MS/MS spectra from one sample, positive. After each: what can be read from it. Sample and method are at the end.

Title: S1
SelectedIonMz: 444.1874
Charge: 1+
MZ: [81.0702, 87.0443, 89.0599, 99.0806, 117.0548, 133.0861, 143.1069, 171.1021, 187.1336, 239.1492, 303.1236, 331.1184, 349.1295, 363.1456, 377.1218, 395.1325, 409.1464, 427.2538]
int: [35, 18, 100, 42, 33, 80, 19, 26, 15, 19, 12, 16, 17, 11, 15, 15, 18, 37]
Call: C20H30NO10+; most likely C20H26O10 as [M+NH4]+. No structure assigned. This scan alone may not settle the call. Eluted at 5.6 min.
Annotated peaks: m/z 81.0702 C6H9+ | m/z 87.0443 C4H7O2+ | m/z 89.0599 C4H9O2+ | m/z 99.0806 C6H11O+ | m/z 117.0548 C5H9O3+ | m/z 133.0861 C6H13O3+ | m/z 143.1069 C8H15O2+ | m/z 171.1021 C9H15O3+ | m/z 187.1336 C10H19O3+ | m/z 239.1492 C10H23O6+ | m/z 303.1236 C17H19O5+ | m/z 331.1184 C18H19O6+ | m/z 349.1295 C18H21O7+ (C2H9NO3 lost)

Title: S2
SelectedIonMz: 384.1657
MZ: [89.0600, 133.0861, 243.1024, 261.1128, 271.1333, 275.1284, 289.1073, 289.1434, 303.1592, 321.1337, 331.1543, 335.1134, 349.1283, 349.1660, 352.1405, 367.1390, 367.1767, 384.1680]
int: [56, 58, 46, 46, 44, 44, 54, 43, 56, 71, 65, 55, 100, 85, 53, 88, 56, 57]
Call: Mass differences fit NH3 to 367.1390, CH4O to 352.1405, H2O + NH3 to 349.1283. Low-mass fragments fit 133.0861 C6H13O3+, 89.0600 C4H9O2+. Often a marker: 133.0861 (polyethylene glycol unit), 89.0600 (polyethylene glycol unit); isomers are possible. Eluted at 5.6 min.

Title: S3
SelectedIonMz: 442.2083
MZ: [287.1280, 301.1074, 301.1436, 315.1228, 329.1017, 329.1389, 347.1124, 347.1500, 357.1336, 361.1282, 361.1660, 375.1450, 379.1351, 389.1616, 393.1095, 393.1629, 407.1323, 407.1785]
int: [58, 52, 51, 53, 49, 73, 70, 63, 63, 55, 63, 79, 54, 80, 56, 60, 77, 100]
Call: C21H32NO9+; most likely C21H28O9 as [M+NH4]+. No structure assigned. Eluted at 5.7 min.
Annotated peaks: m/z 301.1436 C18H21O4+ | m/z 315.1228 C18H19O5+ | m/z 329.1017 C18H17O6+ | m/z 329.1389 C19H21O5+ | m/z 347.1124 C18H19O7+ (C3H13NO2 lost) | m/z 347.1500 C19H23O6+ (C2H9NO3 lost) | m/z 357.1336 C20H21O6+ (CH11NO3 lost) | m/z 361.1282 C19H21O7+ (C2H11NO2 lost) | m/z 361.1660 C20H25O6+ (CH7NO3 lost) | m/z 375.1450 C20H23O7+ (CH9NO2 lost)

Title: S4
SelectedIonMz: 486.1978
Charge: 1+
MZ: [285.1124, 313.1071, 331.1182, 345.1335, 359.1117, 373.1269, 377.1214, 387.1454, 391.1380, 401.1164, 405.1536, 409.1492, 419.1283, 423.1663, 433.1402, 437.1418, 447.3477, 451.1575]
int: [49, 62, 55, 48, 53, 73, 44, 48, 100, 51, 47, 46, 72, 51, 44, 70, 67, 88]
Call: Ion formula C22H32NO11+; adduct and structure open. Eluted at 5.7 min.

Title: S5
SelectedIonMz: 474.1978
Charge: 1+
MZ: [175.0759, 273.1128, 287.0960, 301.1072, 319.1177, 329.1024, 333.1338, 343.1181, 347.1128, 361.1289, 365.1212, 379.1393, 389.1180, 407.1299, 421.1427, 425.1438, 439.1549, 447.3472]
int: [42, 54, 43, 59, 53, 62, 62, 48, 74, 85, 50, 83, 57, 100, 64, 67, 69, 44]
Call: C21H32NO11+; most likely C21H28O11 as [M+NH4]+. No structure assigned. Eluted at 5.7 min.
Annotated peaks: m/z 175.0759 C11H11O2+ | m/z 329.1024 C18H17O6+ | m/z 333.1338 C18H21O6+ | m/z 343.1181 C19H19O6+ | m/z 347.1128 C18H19O7+ | m/z 361.1289 C19H21O7+ | m/z 379.1393 C19H23O8+ (C2H9NO3 lost) | m/z 425.1438 C20H25O10+ (CH7NO lost)

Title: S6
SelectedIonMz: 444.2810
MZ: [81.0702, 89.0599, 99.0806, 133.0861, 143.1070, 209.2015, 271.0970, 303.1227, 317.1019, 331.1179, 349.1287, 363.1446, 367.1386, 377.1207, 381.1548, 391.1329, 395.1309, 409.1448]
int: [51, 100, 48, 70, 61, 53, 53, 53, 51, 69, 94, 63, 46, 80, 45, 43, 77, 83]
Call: Ion formula C19H42NO10+; adduct and structure open. This scan alone may not settle the call. Some main peaks are unassigned, so the spectrum may be mixed. Eluted at 5.7 min.

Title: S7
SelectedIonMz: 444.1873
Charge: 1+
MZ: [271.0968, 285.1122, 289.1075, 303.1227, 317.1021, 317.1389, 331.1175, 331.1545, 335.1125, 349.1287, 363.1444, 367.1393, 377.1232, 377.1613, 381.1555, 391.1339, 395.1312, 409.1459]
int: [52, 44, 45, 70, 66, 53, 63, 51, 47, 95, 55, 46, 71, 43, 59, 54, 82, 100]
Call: Ion formula C20H30NO10+; adduct and structure open. Eluted at 5.7 min.
Annotated peaks: m/z 285.1122 C17H17O4+ | m/z 303.1227 C17H19O5+ | m/z 317.1021 C17H17O6+ | m/z 317.1389 C18H21O5+ | m/z 331.1175 C18H19O6+ | m/z 331.1545 C19H23O5+ | m/z 335.1125 C17H19O7+ | m/z 349.1287 C18H21O7+ (C2H9NO3 lost) | m/z 363.1444 C19H23O7+ (CH7NO3 lost) | m/z 367.1393 C18H23O8+ (C2H7NO2 lost) | m/z 377.1232 C19H21O8+ (CH9NO2 lost) | m/z 381.1555 C19H25O8+ (CH5NO2 lost)

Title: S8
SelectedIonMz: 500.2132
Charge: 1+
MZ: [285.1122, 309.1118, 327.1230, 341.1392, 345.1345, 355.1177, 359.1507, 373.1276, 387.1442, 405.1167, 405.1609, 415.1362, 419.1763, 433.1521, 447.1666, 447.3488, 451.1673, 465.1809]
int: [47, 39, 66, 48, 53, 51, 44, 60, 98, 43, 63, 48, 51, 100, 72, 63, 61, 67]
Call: Tentative composition C23H34NO11+. Eluted at 5.7 min.

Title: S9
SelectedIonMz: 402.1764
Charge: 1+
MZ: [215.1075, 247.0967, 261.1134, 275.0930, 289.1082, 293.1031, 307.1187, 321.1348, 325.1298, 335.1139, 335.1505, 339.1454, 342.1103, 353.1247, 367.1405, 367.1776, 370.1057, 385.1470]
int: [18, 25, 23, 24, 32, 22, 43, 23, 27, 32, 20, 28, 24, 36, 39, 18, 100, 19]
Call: C18H28NO9+; most likely C18H24O9 as [M+NH4]+. No structure assigned. Eluted at 5.8 min.
Annotated peaks: m/z 215.1075 C14H15O2+ | m/z 261.1134 C15H17O4+ | m/z 289.1082 C16H17O5+ | m/z 293.1031 C15H17O6+ | m/z 307.1187 C16H19O6+ (C2H9NO3 lost) | m/z 321.1348 C17H21O6+ (CH7NO3 lost) | m/z 335.1139 C17H19O7+ (CH9NO2 lost) | m/z 339.1454 C17H23O7+ (CH5NO2 lost) | m/z 353.1247 C17H21O8+ (CH7NO lost) | m/z 367.1405 C18H23O8+ (H2O + NH3 lost)

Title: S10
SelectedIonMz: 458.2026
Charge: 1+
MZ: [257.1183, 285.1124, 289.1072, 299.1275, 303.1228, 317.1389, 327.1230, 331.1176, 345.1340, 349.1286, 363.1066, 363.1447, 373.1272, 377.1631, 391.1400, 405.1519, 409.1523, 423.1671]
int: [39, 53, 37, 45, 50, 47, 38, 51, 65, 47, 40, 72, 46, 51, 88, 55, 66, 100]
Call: C21H32NO10+; most likely C21H28O10 as [M+NH4]+. No structure assigned. Eluted at 5.8 min.

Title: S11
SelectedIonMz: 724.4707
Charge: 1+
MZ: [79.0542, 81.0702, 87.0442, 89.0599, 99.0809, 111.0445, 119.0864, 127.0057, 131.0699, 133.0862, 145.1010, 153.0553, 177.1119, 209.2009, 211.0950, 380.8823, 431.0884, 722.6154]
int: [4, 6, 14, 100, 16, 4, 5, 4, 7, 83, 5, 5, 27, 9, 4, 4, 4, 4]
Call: Tentative composition C32H70NO16+. Eluted at 5.8 min.
Ranked candidates for C32H66O16 [M+NH4]+: OCCOCCOCCOCCOCCOCCOCCOCCCCOCCOCCOCCOCCOCCOCCOCCO (in silico) 11% | CCOCCOCCOCCOCCOCCOCCOCCOCCOCCOCCOCCOCCOCCOCCOCCO 4% | none of these 85%
Annotated peaks: m/z 79.0542 C6H7+ | m/z 81.0702 C6H9+ | m/z 87.0442 C4H7O2+ | m/z 89.0599 C4H9O2+ | m/z 99.0809 C6H11O+ | m/z 111.0445 C6H7O2+ | m/z 119.0864 C9H11+ | m/z 131.0699 C6H11O3+ | m/z 133.0862 C6H13O3+ | m/z 145.1010 C11H13+ | m/z 153.0553 C8H9O3+ | m/z 177.1119 C8H17O4+

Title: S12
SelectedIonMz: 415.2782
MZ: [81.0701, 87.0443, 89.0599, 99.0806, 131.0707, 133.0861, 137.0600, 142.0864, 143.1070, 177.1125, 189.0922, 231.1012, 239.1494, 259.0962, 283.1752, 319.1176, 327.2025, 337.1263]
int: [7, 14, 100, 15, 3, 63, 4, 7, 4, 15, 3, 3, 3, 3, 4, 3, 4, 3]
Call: Low-mass fragments fit 142.0864 C7H12NO2+, 133.0861 C6H13O3+, 99.0806 C6H11O+, 89.0599 C4H9O2+, 87.0443 C4H7O2+, 81.0701 C6H9+. Often a marker: 133.0861 (polyethylene glycol unit), 89.0599 (polyethylene glycol unit); isomers are possible. Eluted at 5.9 min.

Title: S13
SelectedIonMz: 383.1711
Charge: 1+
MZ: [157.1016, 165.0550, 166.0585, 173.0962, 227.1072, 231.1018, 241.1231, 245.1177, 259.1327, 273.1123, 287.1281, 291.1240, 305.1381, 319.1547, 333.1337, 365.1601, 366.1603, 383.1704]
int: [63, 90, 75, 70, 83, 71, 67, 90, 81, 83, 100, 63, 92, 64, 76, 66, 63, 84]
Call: C19H27O8+; most likely C19H26O8 as [M+H]+. No structure assigned. Eluted at 5.9 min.
Annotated peaks: m/z 157.1016 C12H13+ | m/z 165.0550 C9H9O3+ | m/z 173.0962 C12H13O+ | m/z 231.1018 C14H15O3+ | m/z 241.1231 C16H17O2+ | m/z 245.1177 C15H17O3+ | m/z 259.1327 C16H19O3+ | m/z 273.1123 C16H17O4+ | m/z 287.1281 C17H19O4+ (C2H8O4 lost) | m/z 291.1240 C16H19O5+ (C3H8O3 lost) | m/z 305.1381 C17H21O5+ (C2H6O3 lost) | m/z 319.1547 C18H23O5+ (CH2O2 + H2O lost) | m/z 333.1337 C18H21O6+ (CH6O2 lost) | m/z 365.1601 C19H25O7+ (H2O lost) | m/z 383.1704 precursor

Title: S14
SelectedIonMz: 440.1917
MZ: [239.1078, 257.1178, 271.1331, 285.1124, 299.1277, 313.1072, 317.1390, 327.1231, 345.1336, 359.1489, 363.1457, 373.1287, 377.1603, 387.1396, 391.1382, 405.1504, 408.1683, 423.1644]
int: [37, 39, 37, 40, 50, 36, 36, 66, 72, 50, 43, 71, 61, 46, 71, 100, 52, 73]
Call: Ion formula C21H30NO9+; adduct and structure open. Eluted at 5.9 min.
Annotated peaks: m/z 239.1078 C16H15O2+ | m/z 257.1178 C16H17O3+ | m/z 271.1331 C17H19O3+ | m/z 299.1277 C18H19O4+ | m/z 313.1072 C18H17O5+ | m/z 317.1390 C18H21O5+ | m/z 327.1231 C19H19O5+ | m/z 345.1336 C19H21O6+ (C2H9NO3 lost) | m/z 359.1489 C20H23O6+ (CH7NO3 lost) | m/z 373.1287 C20H21O7+ (CH9NO2 lost) | m/z 377.1603 C20H25O7+ (CH5NO2 lost) | m/z 391.1382 C20H23O8+ (CH7NO lost) | m/z 423.1644 C21H27O9+ (NH3 lost)

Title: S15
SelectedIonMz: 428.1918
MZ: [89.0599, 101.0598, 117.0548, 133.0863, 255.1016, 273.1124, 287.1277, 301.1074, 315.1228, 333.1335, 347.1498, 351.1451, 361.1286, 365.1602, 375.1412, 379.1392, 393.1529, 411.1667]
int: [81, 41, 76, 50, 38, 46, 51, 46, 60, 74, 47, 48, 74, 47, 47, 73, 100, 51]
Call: C20H30NO9+; most likely C20H26O9 as [M+NH4]+. No structure assigned. Eluted at 6.0 min.
Annotated peaks: m/z 89.0599 C4H9O2+ | m/z 101.0598 C5H9O2+ | m/z 117.0548 C5H9O3+ | m/z 133.0863 C6H13O3+ | m/z 287.1277 C17H19O4+ | m/z 301.1074 C17H17O5+ | m/z 315.1228 C18H19O5+ | m/z 333.1335 C18H21O6+ (C2H9NO3 lost) | m/z 347.1498 C19H23O6+ (CH7NO3 lost) | m/z 351.1451 C18H23O7+ (C2H7NO2 lost) | m/z 361.1286 C19H21O7+ (CH9NO2 lost) | m/z 365.1602 C19H25O7+ (CH5NO2 lost) | m/z 379.1392 C19H23O8+ (CH7NO lost) | m/z 411.1667 C20H27O9+ (NH3 lost)

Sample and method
Source given for the study: Coral reef
Preparation in this study: Solid-phase extraction of dissolved organic matter from seawater incubations; LC-MS/MS on Q Exactive; feature-based molecular networking with MZmine2.
Study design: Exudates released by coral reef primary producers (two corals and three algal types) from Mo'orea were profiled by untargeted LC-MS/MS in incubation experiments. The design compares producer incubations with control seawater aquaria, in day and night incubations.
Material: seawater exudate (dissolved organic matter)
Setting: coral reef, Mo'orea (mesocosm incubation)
Dataset: IIN - Coral Reef Metabolites Moorea
Accession: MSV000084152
